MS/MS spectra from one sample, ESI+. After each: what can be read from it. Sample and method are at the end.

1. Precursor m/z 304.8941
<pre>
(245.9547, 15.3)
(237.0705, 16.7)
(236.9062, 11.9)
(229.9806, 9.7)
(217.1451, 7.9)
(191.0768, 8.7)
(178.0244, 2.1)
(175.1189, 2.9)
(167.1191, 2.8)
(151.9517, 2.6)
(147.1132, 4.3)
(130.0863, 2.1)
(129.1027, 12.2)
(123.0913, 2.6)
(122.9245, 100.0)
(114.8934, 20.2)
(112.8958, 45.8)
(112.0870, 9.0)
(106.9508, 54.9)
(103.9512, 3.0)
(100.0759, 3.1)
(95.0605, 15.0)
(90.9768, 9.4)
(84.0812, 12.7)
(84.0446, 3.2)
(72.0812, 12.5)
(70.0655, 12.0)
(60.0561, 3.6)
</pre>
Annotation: Likely inorganic or metal-containing ion. A better scan would help confirm this. Estimated probability 0.74. Elutes at 14 s.

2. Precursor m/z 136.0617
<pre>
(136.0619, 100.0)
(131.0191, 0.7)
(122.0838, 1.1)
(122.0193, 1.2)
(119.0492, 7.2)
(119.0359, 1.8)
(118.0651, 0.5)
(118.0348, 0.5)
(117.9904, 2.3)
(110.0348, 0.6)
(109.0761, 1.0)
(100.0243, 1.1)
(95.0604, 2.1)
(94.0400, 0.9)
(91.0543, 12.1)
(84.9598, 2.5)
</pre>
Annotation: Neutral losses: NH3 to 119.0359. Main product ions: 119.0359 C5H3N4+, 94.0400 C4H4N3+. The ion is C5H6N5+. Elutes at 16 s.

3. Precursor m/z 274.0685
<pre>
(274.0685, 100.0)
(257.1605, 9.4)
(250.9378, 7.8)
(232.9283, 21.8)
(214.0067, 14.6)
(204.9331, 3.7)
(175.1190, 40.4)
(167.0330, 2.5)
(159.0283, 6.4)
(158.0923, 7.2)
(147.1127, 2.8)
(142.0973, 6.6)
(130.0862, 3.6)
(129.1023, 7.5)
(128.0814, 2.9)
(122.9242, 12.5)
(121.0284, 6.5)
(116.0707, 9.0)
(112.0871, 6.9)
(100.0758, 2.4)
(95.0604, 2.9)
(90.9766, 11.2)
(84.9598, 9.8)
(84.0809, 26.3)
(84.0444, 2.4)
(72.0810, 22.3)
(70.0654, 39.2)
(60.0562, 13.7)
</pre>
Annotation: Fragments with one fitting formula: 84.0809 C5H10N+, 72.0810 C4H10N+, 70.0654 C4H8N+. Often a marker: 84.0809 (lysine or pipecolate immonium), 70.0654 (proline immonium); isomers are possible. Elutes at 16 s.

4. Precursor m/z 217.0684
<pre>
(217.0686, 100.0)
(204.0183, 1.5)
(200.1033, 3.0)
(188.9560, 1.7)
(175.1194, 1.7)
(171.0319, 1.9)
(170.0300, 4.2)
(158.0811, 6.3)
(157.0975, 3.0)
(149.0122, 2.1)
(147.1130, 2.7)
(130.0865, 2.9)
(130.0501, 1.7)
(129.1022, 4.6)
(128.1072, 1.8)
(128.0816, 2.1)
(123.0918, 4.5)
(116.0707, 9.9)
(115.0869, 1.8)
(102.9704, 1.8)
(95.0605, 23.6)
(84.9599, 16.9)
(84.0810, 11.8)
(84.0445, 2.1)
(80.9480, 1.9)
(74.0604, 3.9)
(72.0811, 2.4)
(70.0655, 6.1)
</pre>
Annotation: Fragments with one fitting formula: 95.0605 C5H7N2+, 74.0604 C3H8NO+, 70.0655 C4H8N+. Often a marker: 70.0655 (proline immonium); isomers are possible. Elutes at 16 s.

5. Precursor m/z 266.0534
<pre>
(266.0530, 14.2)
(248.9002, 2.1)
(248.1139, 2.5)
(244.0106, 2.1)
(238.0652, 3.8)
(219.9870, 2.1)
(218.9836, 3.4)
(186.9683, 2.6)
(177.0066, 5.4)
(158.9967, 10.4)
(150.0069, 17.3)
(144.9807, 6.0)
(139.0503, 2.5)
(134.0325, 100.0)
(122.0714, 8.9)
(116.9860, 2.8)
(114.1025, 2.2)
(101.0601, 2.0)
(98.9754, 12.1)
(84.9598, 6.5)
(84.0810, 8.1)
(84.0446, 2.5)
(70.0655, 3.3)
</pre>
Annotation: Ion C9H13KN3O4+, likely [M+K]+ of C9H13N3O4; structure open. Estimated probability 0.80. Elutes at 18 s.
Chance of each structure for C9H13N3O4 [M+K]+: 26% Deoxycytidine, N=c1ccn(C2CC(O)C(CO)O2)c(O)n1; 74% not listed

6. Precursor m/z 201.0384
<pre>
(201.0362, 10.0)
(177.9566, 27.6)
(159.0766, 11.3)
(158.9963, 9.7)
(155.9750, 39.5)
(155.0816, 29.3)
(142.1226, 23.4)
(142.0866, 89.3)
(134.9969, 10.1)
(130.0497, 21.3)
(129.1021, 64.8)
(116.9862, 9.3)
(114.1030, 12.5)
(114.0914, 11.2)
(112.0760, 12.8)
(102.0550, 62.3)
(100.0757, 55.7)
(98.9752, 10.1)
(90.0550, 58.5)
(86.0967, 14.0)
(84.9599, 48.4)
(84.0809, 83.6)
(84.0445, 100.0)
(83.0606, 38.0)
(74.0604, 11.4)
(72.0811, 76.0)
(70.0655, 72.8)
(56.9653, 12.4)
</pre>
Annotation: No confident match or formula. Elutes at 18 s.

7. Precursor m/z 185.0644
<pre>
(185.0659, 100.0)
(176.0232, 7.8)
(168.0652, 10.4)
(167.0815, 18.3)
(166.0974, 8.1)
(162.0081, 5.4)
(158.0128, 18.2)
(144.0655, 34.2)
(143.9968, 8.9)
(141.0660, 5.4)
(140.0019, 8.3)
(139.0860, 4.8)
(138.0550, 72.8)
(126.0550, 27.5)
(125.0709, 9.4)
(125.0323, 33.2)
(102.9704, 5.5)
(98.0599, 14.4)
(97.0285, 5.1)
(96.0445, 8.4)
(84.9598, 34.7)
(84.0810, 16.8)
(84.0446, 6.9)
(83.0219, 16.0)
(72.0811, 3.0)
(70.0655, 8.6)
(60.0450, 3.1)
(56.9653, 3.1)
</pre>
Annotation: Fragments with one fitting formula: 97.0285 C5H5O2+. Elutes at 18 s.

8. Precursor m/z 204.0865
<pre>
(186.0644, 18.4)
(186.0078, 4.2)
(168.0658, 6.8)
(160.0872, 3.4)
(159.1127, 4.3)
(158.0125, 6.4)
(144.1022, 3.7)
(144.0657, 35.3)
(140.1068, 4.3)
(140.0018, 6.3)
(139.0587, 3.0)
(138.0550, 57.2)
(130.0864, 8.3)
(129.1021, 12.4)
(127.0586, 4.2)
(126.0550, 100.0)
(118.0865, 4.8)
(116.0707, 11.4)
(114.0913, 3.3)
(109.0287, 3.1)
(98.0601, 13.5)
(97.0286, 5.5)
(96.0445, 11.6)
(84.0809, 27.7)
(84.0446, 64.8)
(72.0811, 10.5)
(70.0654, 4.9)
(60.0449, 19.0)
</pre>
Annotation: Neutral losses: C2H4O2 to 144.0657. Fragments: 138.0550 C7H8NO2+, 126.0550 C6H8NO2+, 84.0446 C4H6NO+. Likely N-acetylglucosamine, CC(=O)NC1C(O)OC(CO)C(O)C1O or a close isomer (C8H15NO6, [M+H-H2O]+). Likely class: Organooxygen compounds. Estimated probability 0.75. Elutes at 19 s.
Chance of each structure for C8H15NO6 [M+H-H2O]+: 44% N-acetylglucosamine, CC(=O)NC1C(O)OC(CO)C(O)C1O; 5% N-Acetyl-D-Mannosamine, CC(=O)NC(C=O)C(O)C(O)C(O)CO; 51% not listed

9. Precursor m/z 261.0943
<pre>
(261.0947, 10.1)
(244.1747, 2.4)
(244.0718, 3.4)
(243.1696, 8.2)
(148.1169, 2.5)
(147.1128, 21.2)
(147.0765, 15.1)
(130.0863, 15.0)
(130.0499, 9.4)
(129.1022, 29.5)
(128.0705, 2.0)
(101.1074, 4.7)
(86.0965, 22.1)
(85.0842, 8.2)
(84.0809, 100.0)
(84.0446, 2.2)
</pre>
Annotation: Fragments with one fitting formula: 129.1022 C6H13N2O+, 86.0965 C5H12N+, 84.0809 C5H10N+. Often a marker: 86.0965 (leucine or isoleucine immonium), 84.0809 (lysine or pipecolate immonium); isomers are possible. Elutes at 19 s.

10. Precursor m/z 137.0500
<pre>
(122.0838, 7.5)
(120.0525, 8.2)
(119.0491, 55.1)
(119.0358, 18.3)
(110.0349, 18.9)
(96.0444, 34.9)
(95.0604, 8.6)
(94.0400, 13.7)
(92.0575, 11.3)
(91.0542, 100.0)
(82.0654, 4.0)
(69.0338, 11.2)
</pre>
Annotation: Unknown. Elutes at 20 s.

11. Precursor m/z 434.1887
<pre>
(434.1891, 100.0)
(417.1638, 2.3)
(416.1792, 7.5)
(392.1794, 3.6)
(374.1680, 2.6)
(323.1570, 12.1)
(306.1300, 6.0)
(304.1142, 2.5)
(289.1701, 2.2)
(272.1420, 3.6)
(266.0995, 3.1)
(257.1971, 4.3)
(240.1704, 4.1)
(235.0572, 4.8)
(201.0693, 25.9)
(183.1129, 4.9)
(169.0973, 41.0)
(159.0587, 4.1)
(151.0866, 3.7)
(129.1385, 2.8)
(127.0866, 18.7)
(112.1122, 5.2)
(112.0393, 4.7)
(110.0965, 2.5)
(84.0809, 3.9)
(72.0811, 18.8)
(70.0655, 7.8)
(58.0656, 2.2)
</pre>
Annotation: Neutral losses: H2O to 416.1792. Ion C17H32N5O4S2+, likely [M+H]+ of C17H31N5O4S2; structure open. Estimated probability 0.87. Elutes at 22 s.

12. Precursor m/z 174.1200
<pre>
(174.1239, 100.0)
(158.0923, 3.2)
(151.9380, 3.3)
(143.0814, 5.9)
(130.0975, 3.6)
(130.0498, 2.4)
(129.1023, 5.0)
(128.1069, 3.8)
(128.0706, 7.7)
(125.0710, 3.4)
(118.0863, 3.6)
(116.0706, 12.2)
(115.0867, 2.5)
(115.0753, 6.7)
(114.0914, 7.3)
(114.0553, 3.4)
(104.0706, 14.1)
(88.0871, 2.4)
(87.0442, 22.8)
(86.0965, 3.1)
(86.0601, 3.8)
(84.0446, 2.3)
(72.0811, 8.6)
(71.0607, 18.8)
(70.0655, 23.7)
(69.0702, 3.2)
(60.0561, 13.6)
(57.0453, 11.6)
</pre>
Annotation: Not annotated. Elutes at 22 s.

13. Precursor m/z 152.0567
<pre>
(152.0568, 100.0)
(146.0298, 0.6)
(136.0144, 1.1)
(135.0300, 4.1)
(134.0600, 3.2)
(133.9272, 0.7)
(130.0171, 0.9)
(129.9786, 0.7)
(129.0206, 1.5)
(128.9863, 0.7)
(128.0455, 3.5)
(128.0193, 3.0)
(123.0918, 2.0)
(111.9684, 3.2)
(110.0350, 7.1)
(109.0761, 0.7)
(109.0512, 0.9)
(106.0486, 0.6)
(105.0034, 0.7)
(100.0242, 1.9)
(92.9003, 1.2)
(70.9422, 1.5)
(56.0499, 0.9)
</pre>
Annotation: Neutral losses: NH3 to 135.0300, HNCO to 109.0512. The ion is C5H6N5O+. A better scan would help confirm this. Elutes at 23 s.

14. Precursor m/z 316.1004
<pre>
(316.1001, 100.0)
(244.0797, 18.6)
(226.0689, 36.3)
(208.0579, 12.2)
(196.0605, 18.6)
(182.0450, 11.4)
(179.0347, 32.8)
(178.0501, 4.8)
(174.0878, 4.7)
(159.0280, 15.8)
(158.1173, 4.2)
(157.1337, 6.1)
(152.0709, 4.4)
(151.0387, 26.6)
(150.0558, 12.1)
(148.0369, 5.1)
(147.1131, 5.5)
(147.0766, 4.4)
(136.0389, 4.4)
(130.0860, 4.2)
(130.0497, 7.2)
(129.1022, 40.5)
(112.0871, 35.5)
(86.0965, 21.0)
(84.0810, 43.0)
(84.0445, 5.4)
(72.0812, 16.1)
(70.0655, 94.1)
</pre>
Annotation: [M+Na]+ of C11H19NO8; a weak lead is N-Acetylmuramic Acid, CC(=O)NC1C(O)OC(CO)C(O)C1OC(C)C(=O)O or something close to it. A better scan would help confirm this. Estimated probability 0.65. Elutes at 23 s.
Chance of each structure for C11H19NO8 [M+Na]+: 41% N-Acetylmuramic Acid, CC(=O)NC1C(O)OC(CO)C(O)C1OC(C)C(=O)O; 59% not listed

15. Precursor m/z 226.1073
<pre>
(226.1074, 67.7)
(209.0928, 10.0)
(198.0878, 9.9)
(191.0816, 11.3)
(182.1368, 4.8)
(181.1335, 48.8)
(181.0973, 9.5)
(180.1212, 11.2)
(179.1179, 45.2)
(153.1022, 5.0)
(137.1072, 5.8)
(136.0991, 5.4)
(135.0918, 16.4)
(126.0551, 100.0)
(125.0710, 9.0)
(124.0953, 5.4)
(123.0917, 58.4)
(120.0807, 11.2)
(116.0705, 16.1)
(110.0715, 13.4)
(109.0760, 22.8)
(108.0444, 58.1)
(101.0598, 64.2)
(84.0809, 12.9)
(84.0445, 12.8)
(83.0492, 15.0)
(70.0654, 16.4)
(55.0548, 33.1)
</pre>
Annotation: Ion C11H16NO4+, likely [M+H]+ of C11H15NO4; structure open. Estimated probability 0.78. Elutes at 24 s.
Chance of each structure for C11H15NO4 [M+H]+: 24% 5-(3-hydroxy-2-methyl-4-oxo-1-pyridinyl)pentanoic acid, Cc1c(O)c(=O)ccn1CCCCC(=O)O; 76% not listed

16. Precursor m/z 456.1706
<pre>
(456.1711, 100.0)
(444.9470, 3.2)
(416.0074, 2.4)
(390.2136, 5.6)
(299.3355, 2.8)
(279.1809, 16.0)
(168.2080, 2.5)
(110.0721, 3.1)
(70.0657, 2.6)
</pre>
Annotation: Ion C17H31N5NaO4S2+, likely [M+Na]+ of C17H31N5O4S2; structure open. Another ion of the same compound would help confirm this. Estimated probability 0.81. Elutes at 24 s.

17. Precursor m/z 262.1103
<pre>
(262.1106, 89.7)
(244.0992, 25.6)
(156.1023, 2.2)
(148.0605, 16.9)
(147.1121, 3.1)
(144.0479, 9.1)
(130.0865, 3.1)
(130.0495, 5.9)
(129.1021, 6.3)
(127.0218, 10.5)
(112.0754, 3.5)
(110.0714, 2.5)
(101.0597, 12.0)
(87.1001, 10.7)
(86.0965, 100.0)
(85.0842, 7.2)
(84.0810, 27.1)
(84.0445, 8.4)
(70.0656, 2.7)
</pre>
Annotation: Neutral losses: H2O to 244.0992. Tentative composition C11H20NO4S+. A better scan would help confirm this. Estimated probability 0.75. Elutes at 25 s.

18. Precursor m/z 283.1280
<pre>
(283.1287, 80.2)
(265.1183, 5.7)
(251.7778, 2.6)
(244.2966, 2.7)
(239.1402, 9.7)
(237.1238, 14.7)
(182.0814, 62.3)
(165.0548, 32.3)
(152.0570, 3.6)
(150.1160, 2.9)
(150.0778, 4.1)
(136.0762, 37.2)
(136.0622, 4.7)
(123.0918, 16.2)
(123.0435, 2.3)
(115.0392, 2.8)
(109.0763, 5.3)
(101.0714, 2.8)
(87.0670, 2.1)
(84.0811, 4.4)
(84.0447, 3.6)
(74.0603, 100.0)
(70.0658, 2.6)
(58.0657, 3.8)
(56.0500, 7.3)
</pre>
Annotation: Neutral losses: CH2O2 to 237.1238. Likely Thr-Tyr, CC(O)C(N)C(=O)NC(Cc1ccc(O)cc1)C(=O)O or a close isomer (C13H18N2O5, [M+H]+). Estimated probability 0.75. Elutes at 25 s.
Chance of each structure for C13H18N2O5 [M+H]+: 75% Thr-Tyr, CC(O)C(N)C(=O)NC(Cc1ccc(O)cc1)C(=O)O; 25% not listed

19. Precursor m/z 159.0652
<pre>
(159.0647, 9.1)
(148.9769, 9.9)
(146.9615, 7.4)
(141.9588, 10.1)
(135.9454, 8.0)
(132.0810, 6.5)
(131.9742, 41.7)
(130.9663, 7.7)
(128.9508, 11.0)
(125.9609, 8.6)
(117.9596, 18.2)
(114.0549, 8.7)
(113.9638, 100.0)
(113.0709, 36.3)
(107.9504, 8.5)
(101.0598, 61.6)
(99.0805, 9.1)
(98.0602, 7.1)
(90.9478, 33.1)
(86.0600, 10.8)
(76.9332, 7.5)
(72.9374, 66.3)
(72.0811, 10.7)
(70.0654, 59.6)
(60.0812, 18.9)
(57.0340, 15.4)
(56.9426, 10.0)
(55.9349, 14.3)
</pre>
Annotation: Fragments with one fitting formula: 113.0709 C5H9N2O+, 101.0598 C5H9O2+, 57.0340 C3H5O+. Elutes at 25 s.

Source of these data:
Sample origin: Rattus norvegicus
Acquired on: Q Exactive
Preparation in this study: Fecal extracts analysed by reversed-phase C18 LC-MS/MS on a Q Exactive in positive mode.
Sample: treatment: control diet; setting: chronic disruption of rhythms; material: feces
Study: ONR Primary - Rat - fecal
